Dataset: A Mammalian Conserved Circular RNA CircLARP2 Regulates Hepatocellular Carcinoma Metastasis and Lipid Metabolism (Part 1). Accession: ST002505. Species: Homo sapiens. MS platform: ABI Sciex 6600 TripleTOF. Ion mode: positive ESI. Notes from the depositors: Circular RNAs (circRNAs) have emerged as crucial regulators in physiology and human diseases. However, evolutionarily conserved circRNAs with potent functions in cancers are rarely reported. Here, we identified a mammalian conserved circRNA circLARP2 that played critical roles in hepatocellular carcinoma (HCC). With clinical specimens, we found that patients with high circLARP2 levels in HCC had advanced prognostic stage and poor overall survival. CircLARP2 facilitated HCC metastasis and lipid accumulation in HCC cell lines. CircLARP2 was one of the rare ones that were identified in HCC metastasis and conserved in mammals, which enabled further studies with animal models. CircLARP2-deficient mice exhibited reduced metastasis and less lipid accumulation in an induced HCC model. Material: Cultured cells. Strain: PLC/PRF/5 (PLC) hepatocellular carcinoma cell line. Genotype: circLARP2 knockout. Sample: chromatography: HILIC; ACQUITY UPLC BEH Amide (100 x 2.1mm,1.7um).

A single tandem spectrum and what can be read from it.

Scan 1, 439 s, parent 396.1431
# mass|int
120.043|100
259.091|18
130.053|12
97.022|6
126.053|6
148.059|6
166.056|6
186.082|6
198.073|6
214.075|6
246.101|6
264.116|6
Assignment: Best ion formula, uncertain: C17H22N3O8+. This scan alone may not settle the call.
Peak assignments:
  120.043 C7H6NO+
  126.053 C6H8NO2+
  246.101 C16H12N3+
  259.091 C10H15N2O6+
  264.116 C9H18N3O6+
Structure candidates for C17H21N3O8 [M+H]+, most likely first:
  Nc1ccc(C(=O)NC(CCC(=O)O)C(=O)NC(CCC(=O)O)C(=O)O)cc1 14%
  Nc1ccc(C(=O)NC(CCC(=O)NC(CCC(=O)O)C(=O)O)C(=O)O)cc1 (in silico) 5%
  none of these 81%
